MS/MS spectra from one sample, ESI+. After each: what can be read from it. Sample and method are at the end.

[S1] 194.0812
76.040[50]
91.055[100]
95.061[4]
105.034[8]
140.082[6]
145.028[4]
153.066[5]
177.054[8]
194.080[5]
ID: [M+H]+ of C10H11NO3; a weak lead is Phenylacetylglycine, O=C(O)CNC(=O)Cc1ccccc1 or something close to it. RT = 523 s.
Fragment ions: 194.080 C10H12NO3+ precursor; 177.054 C10H9O3+ (loss of NH3); 145.028 C9H5O2+ (loss of CH7NO); 105.034 C7H5O+ (loss of C3H7NO2); 91.055 C7H7+; 76.040 C2H6NO2+
Ranked candidates for C10H11NO3 [M+H]+: Phenylacetylglycine, O=C(O)CNC(=O)Cc1ccccc1, p=0.36; something else, p=0.64

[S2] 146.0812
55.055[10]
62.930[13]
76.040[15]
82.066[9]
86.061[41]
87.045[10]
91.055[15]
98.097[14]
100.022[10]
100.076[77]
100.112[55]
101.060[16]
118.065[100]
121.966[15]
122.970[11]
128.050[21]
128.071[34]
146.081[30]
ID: Likely formula C6H11NO3 ([M+H]+, ion C6H12NO3+). RT = 532 s

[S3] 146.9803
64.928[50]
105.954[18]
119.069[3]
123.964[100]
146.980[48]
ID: Likely inorganic or metal-containing ion. RT = 527 s

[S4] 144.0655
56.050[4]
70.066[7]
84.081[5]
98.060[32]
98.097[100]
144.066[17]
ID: Likely formula C6H9NO3 ([M+H]+, ion C6H10NO3+). RT = 540 s

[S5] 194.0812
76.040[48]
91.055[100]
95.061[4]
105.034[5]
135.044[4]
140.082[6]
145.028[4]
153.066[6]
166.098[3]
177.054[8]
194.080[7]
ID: [M+H]+ of C10H11NO3; a weak lead is Phenylacetylglycine, O=C(O)CNC(=O)Cc1ccccc1 or something close to it. RT = 545 s.
Fragment ions: 194.080 C10H12NO3+ precursor; 177.054 C10H9O3+ (loss of NH3); 145.028 C9H5O2+ (loss of CH7NO); 105.034 C7H5O+ (loss of C3H7NO2); 91.055 C7H7+; 76.040 C2H6NO2+
Ranked candidates for C10H11NO3 [M+H]+: Phenylacetylglycine, O=C(O)CNC(=O)Cc1ccccc1, p=0.36; something else, p=0.64

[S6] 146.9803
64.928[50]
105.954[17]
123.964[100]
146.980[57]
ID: Likely inorganic or metal-containing ion. RT = 538 s

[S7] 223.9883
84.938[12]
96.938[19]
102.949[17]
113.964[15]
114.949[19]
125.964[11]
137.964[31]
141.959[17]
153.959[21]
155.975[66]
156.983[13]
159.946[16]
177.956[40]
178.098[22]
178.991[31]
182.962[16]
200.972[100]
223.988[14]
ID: Likely inorganic or metal-containing ion. RT = 534 s

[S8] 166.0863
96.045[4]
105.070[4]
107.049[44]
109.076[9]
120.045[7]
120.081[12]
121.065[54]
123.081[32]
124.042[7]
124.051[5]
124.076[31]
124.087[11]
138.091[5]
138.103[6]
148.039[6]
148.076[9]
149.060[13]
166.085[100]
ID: Likely formula C9H11NO2 ([M+H]+, ion C9H12NO2+). RT = 527 s.
Fragment ions: 166.085 C9H12NO2+ precursor; 149.060 C9H9O2+ (loss of NH3); 148.076 C9H10NO+ (loss of H2O); 138.091 C8H12NO+ (loss of CO); 124.076 C7H10NO+ (loss of C2H2O); 123.081 C8H11O+ (loss of HNCO); 121.065 C8H9O+ (loss of CH3NO); 120.081 C8H10N+ (loss of CH2O2); 120.045 C7H6NO+ (loss of C2H6O); 107.049 C7H7O+ (loss of C2H5NO); 105.070 C8H9+ (loss of CH3NO2); 96.045 C5H6NO+ (loss of C4H6O)

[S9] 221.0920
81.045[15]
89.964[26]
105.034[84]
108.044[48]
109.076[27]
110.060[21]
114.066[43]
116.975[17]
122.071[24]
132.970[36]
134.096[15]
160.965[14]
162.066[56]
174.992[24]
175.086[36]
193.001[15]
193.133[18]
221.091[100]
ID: Tentative composition C11H13N2O3+. RT = 536 s.
Fragment ions: 221.091 C11H13N2O3+ precursor; 175.086 C10H11N2O+ (loss of CH2O2); 134.096 C9H12N+ (loss of C2HNO3); 110.060 C6H8NO+; 109.076 C6H9N2+; 108.044 C6H6NO+; 105.034 C7H5O+; 81.045 C4H5N2+

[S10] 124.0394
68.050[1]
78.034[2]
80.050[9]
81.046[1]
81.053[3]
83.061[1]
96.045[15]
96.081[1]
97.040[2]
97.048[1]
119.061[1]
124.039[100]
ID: [M+H]+ of C6H5NO2, probably nicotinic acid, O=C(O)c1cccnc1. Class: Pyridines and derivatives. RT = 544 s.
Fragment ions: 124.039 C6H6NO2+ precursor; 96.045 C5H6NO+ (loss of CO); 80.050 C5H6N+ (loss of CO2); 78.034 C5H4N+ (loss of CH2O2)
Ranked candidates for C6H5NO2 [M+H]+: nicotinic acid, O=C(O)c1cccnc1, p=0.87; something else, p=0.13

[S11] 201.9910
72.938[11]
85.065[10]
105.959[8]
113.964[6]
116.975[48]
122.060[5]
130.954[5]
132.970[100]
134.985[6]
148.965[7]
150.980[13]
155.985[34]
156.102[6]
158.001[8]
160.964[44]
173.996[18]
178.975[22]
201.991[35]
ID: Likely inorganic or metal-containing ion. RT = 530 s

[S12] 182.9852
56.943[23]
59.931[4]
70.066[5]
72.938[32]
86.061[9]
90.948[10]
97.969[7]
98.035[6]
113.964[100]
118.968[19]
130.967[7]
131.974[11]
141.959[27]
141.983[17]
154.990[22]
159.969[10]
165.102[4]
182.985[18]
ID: Likely inorganic or metal-containing ion. RT = 547 s

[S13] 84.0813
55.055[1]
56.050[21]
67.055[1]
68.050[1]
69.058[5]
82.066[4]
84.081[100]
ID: Likely formula C5H9N ([M+H]+, ion C5H10N+). RT = 534 s.
Fragment ions: 84.081 C5H10N+ precursor; 68.050 C4H6N+ (loss of CH4); 56.050 C3H6N+ (loss of C2H4); 55.055 C4H7+ (loss of CH3N)
Ranked candidates for C5H9N [M+H]+: Pentanenitrile, CCCCC#N, p=0.13; N-ethylcyclopropen-1-amine, CCNC1=CC1, p=0.04; something else, p=0.83

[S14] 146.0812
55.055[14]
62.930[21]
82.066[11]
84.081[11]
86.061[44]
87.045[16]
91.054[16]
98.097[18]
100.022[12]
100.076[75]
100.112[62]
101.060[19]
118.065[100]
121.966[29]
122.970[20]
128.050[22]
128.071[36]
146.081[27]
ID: Likely formula C6H11NO3 ([M+H]+, ion C6H12NO3+). RT = 543 s

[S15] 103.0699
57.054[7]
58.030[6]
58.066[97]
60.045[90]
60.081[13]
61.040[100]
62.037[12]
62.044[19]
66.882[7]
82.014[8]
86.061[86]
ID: Not annotated. RT = 524 s

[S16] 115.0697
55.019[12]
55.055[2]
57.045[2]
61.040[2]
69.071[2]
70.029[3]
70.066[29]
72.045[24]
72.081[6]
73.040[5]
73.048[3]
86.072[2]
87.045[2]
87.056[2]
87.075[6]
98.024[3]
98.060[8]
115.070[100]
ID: Losses from the precursor: CO to 87.075. RT = 538 s

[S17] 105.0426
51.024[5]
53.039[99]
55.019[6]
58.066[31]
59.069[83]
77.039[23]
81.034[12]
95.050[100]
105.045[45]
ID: Low-mass fragments fit 53.039 C4H5+, 51.024 C4H3+. RT = 542 s

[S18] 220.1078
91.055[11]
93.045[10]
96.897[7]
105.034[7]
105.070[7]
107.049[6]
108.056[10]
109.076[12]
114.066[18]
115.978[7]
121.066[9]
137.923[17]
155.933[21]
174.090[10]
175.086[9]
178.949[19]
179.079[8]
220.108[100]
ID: Losses from the precursor: CH3NO to 175.086. Low-mass fragments fit 121.066 C8H9O+, 114.066 C4H8N3O+, 109.076 C6H9N2+, 108.056 C5H6N3+, 105.070 C8H9+, 93.045 C5H5N2+, 91.055 C7H7+. RT = 544 s

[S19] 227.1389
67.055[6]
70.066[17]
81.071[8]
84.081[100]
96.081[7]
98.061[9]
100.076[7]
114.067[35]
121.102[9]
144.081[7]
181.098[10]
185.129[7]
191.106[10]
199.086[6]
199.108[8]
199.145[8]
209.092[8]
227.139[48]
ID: Tentative composition C11H19N2O3+. Class: Carboxylic acids and derivatives. RT = 530 s.
Fragment ions: 227.139 C11H19N2O3+ precursor; 199.145 C10H19N2O2+ (loss of CO); 199.108 C9H15N2O3+ (loss of C2H4); 185.129 C9H17N2O2+ (loss of C2H2O); 181.098 C9H13N2O2+ (loss of C2H6O); 144.081 C10H10N+ (loss of CH9NO3); 121.102 C9H13+; 100.076 C5H10NO+; 98.061 C5H8NO+; 96.081 C6H10N+; 84.081 C5H10N+; 81.071 C6H9+; 70.066 C4H8N+; 67.055 C5H7+

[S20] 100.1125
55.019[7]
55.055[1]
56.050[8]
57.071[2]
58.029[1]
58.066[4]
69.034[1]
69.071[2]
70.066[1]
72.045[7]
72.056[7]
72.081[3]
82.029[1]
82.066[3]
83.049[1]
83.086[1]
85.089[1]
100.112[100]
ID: Tentative composition C6H14N+. RT = 543 s

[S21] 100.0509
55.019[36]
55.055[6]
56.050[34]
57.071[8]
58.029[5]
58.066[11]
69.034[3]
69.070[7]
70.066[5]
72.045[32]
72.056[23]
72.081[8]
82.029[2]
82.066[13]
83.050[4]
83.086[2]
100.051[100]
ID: Tentative composition C3H6N3O+. RT = 528 s

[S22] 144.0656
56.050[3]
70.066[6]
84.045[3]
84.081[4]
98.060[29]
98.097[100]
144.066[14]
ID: Likely formula C6H9NO3 ([M+H]+, ion C6H10NO3+). RT = 529 s

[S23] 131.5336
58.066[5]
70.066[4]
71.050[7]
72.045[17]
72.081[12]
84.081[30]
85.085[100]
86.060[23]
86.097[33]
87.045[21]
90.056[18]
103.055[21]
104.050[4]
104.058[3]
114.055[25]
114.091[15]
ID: Not annotated. RT = 525 s

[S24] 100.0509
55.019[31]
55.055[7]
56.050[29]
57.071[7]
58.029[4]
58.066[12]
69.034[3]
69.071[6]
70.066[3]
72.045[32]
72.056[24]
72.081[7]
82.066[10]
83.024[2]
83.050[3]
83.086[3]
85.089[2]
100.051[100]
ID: Tentative composition C3H6N3O+. RT = 539 s

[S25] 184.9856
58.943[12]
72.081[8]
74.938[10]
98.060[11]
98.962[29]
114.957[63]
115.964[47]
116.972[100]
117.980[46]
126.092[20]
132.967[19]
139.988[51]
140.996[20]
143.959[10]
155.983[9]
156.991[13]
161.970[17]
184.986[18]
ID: Likely inorganic or metal-containing ion. RT = 547 s

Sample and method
MS platform: Q Exactive Plus
Study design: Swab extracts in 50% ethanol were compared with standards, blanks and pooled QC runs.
Method: positive mode, Q Exactive Plus
Run type: standard
Material: carnitine standard
Study: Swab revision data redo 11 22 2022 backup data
